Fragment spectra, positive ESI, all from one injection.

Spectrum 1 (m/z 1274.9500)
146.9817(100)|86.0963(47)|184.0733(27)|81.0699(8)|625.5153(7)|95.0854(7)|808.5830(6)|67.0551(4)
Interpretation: Ion formula probably C70H132NO18+. Another ion of the same compound would help confirm this. Much of the strong signal is not assigned to this ion. Observed at 5.7 min.

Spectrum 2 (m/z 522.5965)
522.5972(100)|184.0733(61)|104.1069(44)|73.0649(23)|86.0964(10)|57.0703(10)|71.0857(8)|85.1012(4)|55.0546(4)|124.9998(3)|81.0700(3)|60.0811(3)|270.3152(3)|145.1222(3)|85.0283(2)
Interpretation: Small ions: 104.1069 C5H14NO+, 86.0964 C5H12N+, 85.1012 C6H13+, 71.0857 C5H11+, 57.0703 C4H9+, 55.0546 C4H7+. No confident formula. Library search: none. Observed at 5.6 min.

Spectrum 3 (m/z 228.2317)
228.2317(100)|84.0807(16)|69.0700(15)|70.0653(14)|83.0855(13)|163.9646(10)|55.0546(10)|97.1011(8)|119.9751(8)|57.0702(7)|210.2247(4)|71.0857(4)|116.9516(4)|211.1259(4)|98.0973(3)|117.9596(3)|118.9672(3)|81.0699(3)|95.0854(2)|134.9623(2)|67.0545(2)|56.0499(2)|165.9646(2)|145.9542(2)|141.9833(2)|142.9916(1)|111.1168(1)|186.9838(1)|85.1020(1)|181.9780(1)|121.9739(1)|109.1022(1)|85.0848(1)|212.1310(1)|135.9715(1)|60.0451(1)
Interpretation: Ion C14H30NO+, likely [M+H]+ of C14H29NO; structure open. Estimated probability 0.89. Observed at 5.6 min.
Annotated peaks: m/z 55.0546 C4H7+; m/z 56.0499 C3H6N+; m/z 57.0702 C4H9+; m/z 60.0451 C2H6NO+; m/z 67.0545 C5H7+; m/z 69.0700 C5H9+; m/z 70.0653 C4H8N+; m/z 71.0857 C5H11+; m/z 81.0699 C6H9+; m/z 83.0855 C6H11+; m/z 84.0807 C5H10N+; m/z 85.1020 C6H13+; m/z 95.0854 C7H11+; m/z 97.1011 C7H13+; m/z 98.0973 C6H12N+; m/z 109.1022 C8H13+; m/z 111.1168 C8H15+; m/z 228.2317 C14H30NO+ (precursor)

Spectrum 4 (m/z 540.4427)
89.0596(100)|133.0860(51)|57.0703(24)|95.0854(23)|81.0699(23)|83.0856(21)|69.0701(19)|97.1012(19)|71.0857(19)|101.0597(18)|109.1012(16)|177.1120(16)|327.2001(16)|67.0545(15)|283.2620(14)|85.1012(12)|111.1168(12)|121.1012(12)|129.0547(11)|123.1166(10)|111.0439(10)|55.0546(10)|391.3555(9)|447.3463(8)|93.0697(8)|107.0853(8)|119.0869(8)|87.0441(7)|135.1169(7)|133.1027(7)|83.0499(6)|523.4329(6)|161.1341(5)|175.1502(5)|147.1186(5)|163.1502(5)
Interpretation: Ion formula probably C28H62NO8+. A better scan would help confirm this. Estimated probability 0.71. Observed at 5.6 min.
Possible structures for C28H58O8 [M+NH4]+ (probability): 0.31 CCCCCCCCCCCCCCOCCOCCOCCOCCOCCOCCOCCO; 0.69 other
Annotated peaks: m/z 55.0546 C4H7+; m/z 57.0703 C4H9+; m/z 67.0545 C5H7+; m/z 69.0701 C5H9+; m/z 71.0857 C5H11+; m/z 81.0699 C6H9+; m/z 83.0499 C5H7O+; m/z 83.0856 C6H11+; m/z 85.1012 C6H13+; m/z 87.0441 C4H7O2+; m/z 93.0697 C7H9+; m/z 95.0854 C7H11+; m/z 97.1012 C7H13+; m/z 101.0597 C5H9O2+; m/z 107.0853 C8H11+; m/z 109.1012 C8H13+; m/z 111.0439 C6H7O2+; m/z 111.1168 C8H15+; m/z 121.1012 C9H13+; m/z 123.1166 C9H15+; m/z 129.0547 C6H9O3+; m/z 135.1169 C10H15+; m/z 283.2620 C18H35O2+; m/z 327.2001 C14H31O8+; m/z 391.3555 C26H47O2+

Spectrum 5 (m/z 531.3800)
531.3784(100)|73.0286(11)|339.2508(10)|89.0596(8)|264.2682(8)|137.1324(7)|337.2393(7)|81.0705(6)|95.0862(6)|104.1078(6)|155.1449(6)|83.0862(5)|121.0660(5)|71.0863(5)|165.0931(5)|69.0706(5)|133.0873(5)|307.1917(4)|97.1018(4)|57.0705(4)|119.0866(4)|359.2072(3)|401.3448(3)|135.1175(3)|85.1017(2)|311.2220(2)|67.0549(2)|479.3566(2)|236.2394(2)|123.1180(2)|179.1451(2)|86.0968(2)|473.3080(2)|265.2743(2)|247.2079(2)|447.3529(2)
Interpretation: Small ions: 137.1324 C10H17+, 135.1175 C10H15+, 119.0866 C9H11+, 104.1078 C5H14NO+, 97.1018 C7H13+, 95.0862 C7H11+, 89.0596 C4H9O2+, 86.0968 C5H12N+, 85.1017 C6H13+, 83.0862 C6H11+, 81.0705 C6H9+, 73.0286 C3H5O2+, 71.0863 C5H11+, 69.0706 C5H9+, 67.0549 C5H7+, 57.0705 C4H9+. No confident formula. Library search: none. Observed at 5.5 min.

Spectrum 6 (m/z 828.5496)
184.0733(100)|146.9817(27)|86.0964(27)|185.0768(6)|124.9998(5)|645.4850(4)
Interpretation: Probably PC 40:9, C48H78NO8P, as [M+H]+. Estimated probability 0.85. Observed at 5.5 min.
Annotated peaks: m/z 86.0964 C5H12N+; m/z 124.9998 C2H6O4P+; m/z 184.0733 C5H15NO4P+

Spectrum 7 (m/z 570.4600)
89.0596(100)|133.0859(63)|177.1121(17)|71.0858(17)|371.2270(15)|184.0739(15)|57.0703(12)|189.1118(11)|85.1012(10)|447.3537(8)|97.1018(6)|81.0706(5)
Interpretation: Tentatively CCCCCCCCCCCCCOCCOCCOCCOCCOCCOCCOCCOCCO or a related isomer (C29H60O9, [M+NH4]+). Estimated probability 0.51. Observed at 5.5 min.
Possible structures for C29H60O9 [M+NH4]+ (probability): 0.51 CCCCCCCCCCCCCOCCOCCOCCOCCOCCOCCOCCOCCO; 0.05 CC(C)CCCCCCCCCCOCCOCCOCCOCCOCCOCCOCCOCCO; 0.04 CCCCCCCCCCCC(C)OCCOCCOCCOCCOCCOCCOCCOCCO; 0.40 other
Annotated peaks: m/z 57.0703 C4H9+; m/z 71.0858 C5H11+; m/z 81.0706 C6H9+; m/z 85.1012 C6H13+; m/z 89.0596 C4H9O2+; m/z 97.1018 C7H13+; m/z 133.0859 C6H13O3+; m/z 177.1121 C8H17O4+; m/z 184.0739 C9H12O4+•; m/z 189.1118 C9H17O4+; m/z 371.2270 C16H35O9+

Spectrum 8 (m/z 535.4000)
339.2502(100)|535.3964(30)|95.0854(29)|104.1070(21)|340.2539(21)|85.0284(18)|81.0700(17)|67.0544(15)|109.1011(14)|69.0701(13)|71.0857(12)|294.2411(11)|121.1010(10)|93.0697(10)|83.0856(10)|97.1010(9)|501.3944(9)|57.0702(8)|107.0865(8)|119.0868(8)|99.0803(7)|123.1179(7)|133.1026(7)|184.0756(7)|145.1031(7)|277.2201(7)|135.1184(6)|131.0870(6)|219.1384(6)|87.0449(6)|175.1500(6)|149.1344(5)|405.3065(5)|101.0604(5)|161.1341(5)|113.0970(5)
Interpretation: Small ions: 123.1179 C9H15+, 121.1010 C9H13+, 113.0970 C7H13O+, 109.1011 C8H13+, 107.0865 C8H11+, 104.1070 C5H14NO+, 101.0604 C5H9O2+, 97.1010 C7H13+, 95.0854 C7H11+, 93.0697 C7H9+, 87.0449 C4H7O2+, 85.0284 C4H5O2+, 83.0856 C6H11+, 81.0700 C6H9+, 71.0857 C5H11+, 69.0701 C5H9+, 67.0544 C5H7+, 57.0702 C4H9+. No confident formula. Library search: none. Observed at 5.6 min.

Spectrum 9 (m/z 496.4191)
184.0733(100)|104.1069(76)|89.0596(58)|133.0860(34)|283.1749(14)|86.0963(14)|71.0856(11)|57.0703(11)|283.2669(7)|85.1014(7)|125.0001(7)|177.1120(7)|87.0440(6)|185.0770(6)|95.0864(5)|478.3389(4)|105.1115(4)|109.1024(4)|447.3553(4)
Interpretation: Small ions: 104.1069 C5H14NO+, 89.0596 C4H9O2+, 87.0440 C4H7O2+, 86.0963 C5H12N+, 85.1014 C6H13+, 71.0856 C5H11+, 57.0703 C4H9+. No confident formula. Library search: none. Observed at 5.6 min.

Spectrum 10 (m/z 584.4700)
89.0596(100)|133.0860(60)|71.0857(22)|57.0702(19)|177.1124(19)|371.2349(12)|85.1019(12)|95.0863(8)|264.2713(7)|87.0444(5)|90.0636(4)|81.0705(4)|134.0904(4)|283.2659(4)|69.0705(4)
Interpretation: Tentatively CCCCCCCCCCCCCCOCCOCCOCCOCCOCCOCCOCCOCCO or a related isomer (C30H62O9, [M+NH4]+). Class: Organooxygen compounds. Estimated probability 0.55. Observed at 5.6 min.
Possible structures for C30H62O9 [M+NH4]+ (probability): 0.55 CCCCCCCCCCCCCCOCCOCCOCCOCCOCCOCCOCCOCCO; 0.45 other
Annotated peaks: m/z 57.0702 C4H9+; m/z 69.0705 C5H9+; m/z 71.0857 C5H11+; m/z 81.0705 C6H9+; m/z 85.1019 C6H13+; m/z 87.0444 C4H7O2+; m/z 89.0596 C4H9O2+; m/z 95.0863 C7H11+; m/z 133.0860 C6H13O3+; m/z 177.1124 C8H17O4+

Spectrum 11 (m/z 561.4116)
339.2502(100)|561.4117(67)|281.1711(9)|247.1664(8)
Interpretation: Ion formula probably C32H58NaO6+. Estimated probability 0.75. Observed at 5.7 min.
Annotated peaks: m/z 247.1664 C14H24NaO2+; m/z 281.1711 C14H26NaO4+; m/z 339.2502 C18H36NaO4+; m/z 561.4117 C32H58NaO6+ (precursor)

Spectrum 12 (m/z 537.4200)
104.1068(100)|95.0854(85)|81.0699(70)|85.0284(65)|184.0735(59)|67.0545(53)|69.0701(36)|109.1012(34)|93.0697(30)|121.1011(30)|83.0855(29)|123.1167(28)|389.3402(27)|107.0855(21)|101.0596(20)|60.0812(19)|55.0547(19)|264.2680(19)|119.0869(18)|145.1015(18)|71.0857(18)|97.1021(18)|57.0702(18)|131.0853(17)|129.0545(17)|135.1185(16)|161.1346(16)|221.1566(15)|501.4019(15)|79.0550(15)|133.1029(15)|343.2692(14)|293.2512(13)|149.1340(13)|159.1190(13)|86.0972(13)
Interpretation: Small ions: 145.1015 C11H13+, 131.0853 C10H11+, 123.1167 C9H15+, 121.1011 C9H13+, 109.1012 C8H13+, 107.0855 C8H11+, 104.1068 C5H14NO+, 97.1021 C7H13+, 95.0854 C7H11+, 93.0697 C7H9+, 86.0972 C5H12N+, 85.0284 C4H5O2+, 83.0855 C6H11+, 81.0699 C6H9+, 79.0550 C6H7+, 71.0857 C5H11+, 69.0701 C5H9+, 67.0545 C5H7+, 60.0812 C3H10N+, 57.0702 C4H9+, 55.0547 C4H7+. No confident formula. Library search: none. Observed at 5.5 min.

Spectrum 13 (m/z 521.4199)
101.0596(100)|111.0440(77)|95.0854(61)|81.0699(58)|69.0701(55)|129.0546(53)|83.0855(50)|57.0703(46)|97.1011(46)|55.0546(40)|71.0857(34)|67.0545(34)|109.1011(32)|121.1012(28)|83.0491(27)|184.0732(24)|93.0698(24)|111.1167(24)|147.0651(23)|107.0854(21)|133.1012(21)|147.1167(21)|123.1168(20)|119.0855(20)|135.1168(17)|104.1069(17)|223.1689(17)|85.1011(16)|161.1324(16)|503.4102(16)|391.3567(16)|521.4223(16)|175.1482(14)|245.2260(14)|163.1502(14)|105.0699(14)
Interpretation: Ion formula probably C32H57O5+. A better scan would help confirm this. Estimated probability 0.71. Observed at 5.7 min.
Annotated peaks: m/z 55.0546 C4H7+; m/z 57.0703 C4H9+; m/z 67.0545 C5H7+; m/z 69.0701 C5H9+; m/z 71.0857 C5H11+; m/z 81.0699 C6H9+; m/z 83.0491 C5H7O+; m/z 83.0855 C6H11+; m/z 85.1011 C6H13+; m/z 93.0698 C7H9+; m/z 95.0854 C7H11+; m/z 97.1011 C7H13+; m/z 101.0596 C5H9O2+; m/z 105.0699 C8H9+; m/z 107.0854 C8H11+; m/z 109.1011 C8H13+; m/z 111.0440 C6H7O2+; m/z 111.1167 C8H15+; m/z 119.0855 C9H11+; m/z 121.1012 C9H13+; m/z 123.1168 C9H15+; m/z 129.0546 C6H9O3+; m/z 133.1012 C10H13+; m/z 135.1168 C10H15+; m/z 147.0651 C6H11O4+; m/z 147.1167 C11H15+; m/z 161.1324 C12H17+; m/z 175.1482 C13H19+; m/z 184.0732 C9H12O4+•; m/z 223.1689 C14H23O2+; m/z 245.2260 C18H29+; m/z 391.3567 C26H47O2+; m/z 503.4102 C32H55O4+ (H2O lost); m/z 521.4223 C32H57O5+ (precursor)

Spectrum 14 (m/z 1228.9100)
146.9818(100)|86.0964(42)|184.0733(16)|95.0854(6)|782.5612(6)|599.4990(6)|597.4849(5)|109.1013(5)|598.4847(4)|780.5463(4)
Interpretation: Small ions: 95.0854 C7H11+, 86.0964 C5H12N+. No confident formula. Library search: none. Observed at 5.6 min.

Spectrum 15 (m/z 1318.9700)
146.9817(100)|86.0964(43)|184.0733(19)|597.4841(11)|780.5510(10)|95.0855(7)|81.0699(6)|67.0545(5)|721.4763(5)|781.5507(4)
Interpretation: Small ions: 95.0855 C7H11+, 86.0964 C5H12N+, 81.0699 C6H9+, 67.0545 C5H7+. No confident formula. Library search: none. Observed at 5.7 min.

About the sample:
Organism: Homo sapiens
MS platform: Q Exactive
Preparation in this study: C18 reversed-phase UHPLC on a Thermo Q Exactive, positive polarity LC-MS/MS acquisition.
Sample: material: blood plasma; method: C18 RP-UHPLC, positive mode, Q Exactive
Dataset: ONR HumanStudy
